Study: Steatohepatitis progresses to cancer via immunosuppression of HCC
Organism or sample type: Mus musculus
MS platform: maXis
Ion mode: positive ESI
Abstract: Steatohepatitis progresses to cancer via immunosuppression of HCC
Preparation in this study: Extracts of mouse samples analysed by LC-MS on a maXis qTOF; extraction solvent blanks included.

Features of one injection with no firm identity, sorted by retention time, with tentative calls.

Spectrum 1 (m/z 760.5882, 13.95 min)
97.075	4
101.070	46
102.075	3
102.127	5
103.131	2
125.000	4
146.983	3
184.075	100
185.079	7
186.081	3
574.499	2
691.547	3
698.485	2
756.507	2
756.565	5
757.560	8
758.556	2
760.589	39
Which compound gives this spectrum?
[M+H]+ of PC 34:1, C42H82NO8P. This scan alone may not settle the call. Estimated probability 0.91.
Assigned peaks: 102.127: C6H16N+; 125.000: C2H6O4P+; 184.075: C5H15NO4P+; 760.589: C42H83NO8P+ (precursor)

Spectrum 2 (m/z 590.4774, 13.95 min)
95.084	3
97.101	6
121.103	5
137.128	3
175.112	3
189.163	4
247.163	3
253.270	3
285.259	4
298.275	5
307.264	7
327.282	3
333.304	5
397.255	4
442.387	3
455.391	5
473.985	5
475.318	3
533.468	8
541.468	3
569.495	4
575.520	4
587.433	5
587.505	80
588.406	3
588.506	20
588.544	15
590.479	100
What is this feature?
Small ions: 121.103 C9H13+, 97.101 C7H13+. No confident formula. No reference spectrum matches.

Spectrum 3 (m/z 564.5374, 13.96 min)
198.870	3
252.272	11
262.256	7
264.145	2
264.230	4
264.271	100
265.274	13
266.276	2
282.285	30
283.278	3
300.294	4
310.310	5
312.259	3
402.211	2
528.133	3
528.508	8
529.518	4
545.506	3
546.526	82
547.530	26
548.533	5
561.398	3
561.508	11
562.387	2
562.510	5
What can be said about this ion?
Tentatively the lipid Cer 36:2;O2 (C36H69NO3, [M+H]+). Estimated probability 0.56.
Assigned peaks: 264.271: C18H34N+; 310.310: C20H40NO+; 546.526: C36H68NO2+ (loss of H2O)

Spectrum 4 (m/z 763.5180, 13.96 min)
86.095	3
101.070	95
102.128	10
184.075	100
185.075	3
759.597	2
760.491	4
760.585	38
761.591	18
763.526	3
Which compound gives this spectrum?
Small ions: 102.128 C6H16N+, 101.070 C4H9N2O+. No confident formula. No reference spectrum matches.

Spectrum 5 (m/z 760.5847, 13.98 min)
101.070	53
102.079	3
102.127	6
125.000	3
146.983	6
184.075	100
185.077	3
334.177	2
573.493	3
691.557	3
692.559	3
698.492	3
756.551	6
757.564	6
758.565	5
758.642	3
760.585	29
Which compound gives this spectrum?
Likely formula C42H82NO8P ([M+H]+, ion C42H83NO8P+). Likely class: Glycerophospholipids. This scan alone may not settle the call. Estimated probability 0.92.
Assigned peaks: 102.127: C6H16N+; 184.075: C5H15NO4P+; 760.585: C42H83NO8P+ (precursor)

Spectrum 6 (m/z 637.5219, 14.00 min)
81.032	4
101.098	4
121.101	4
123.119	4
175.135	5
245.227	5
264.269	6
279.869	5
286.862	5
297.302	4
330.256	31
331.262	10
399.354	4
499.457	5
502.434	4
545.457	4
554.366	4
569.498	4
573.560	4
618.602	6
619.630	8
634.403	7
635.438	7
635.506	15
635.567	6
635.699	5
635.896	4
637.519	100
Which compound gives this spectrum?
Tentative composition C40H70NaO4+. Another ion of the same compound would help confirm this.

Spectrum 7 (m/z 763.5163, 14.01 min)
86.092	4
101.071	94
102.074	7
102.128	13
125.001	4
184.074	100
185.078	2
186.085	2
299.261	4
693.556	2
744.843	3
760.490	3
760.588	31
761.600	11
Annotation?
Small ions: 102.128 C6H16N+, 101.071 C4H9N2O+. No confident formula. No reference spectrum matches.

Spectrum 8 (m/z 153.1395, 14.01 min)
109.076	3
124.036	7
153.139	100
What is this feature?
Tentative composition C9H17N2+. This scan alone may not settle the call.

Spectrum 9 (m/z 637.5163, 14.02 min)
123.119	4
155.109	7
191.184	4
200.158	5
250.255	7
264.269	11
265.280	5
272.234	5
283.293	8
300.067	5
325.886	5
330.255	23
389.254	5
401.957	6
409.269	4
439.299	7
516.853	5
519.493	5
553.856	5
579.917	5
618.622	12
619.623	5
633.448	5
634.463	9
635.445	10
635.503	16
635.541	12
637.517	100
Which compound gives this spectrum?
Tentative composition C40H70NaO4+. Another ion of the same compound would help confirm this.

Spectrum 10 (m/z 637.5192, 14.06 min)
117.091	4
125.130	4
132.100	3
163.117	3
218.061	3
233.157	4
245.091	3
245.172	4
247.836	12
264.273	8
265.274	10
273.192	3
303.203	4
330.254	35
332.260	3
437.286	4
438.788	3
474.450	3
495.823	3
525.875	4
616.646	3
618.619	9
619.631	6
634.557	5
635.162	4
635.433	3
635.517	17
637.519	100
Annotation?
Tentative composition C40H70NaO4+. Another ion of the same compound would help confirm this.

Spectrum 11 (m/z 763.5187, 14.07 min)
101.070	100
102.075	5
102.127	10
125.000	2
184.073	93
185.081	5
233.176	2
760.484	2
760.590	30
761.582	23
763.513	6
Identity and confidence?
Small ions: 102.127 C6H16N+, 101.070 C4H9N2O+. No confident formula. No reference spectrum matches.

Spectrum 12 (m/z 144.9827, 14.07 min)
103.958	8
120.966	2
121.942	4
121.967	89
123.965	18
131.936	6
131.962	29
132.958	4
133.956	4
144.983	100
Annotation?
Reads as inorganic or metal-containing ion. Estimated probability 0.80.

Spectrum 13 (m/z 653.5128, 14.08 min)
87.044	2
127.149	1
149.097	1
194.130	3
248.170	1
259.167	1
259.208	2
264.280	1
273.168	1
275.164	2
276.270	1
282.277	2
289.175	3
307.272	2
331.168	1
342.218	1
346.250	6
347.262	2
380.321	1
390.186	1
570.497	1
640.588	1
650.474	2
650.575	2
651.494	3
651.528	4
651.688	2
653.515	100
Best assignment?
Tentative composition C40H70NaO5+. Another ion of the same compound would help confirm this.

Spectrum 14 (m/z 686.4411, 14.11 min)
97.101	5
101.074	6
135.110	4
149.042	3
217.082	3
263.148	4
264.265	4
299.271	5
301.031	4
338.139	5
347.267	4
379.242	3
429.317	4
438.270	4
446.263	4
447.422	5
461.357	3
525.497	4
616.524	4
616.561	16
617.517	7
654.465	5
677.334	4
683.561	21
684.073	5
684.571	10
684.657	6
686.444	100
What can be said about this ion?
Tentative composition C36H65NO9P+.

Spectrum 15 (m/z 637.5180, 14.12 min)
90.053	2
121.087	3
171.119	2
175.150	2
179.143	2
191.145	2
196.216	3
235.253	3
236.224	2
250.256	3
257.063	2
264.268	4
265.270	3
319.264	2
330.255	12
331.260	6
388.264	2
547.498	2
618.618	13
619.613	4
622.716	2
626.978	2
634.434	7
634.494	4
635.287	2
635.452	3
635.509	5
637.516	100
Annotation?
Tentative composition C40H70NaO4+. Another ion of the same compound would help confirm this.
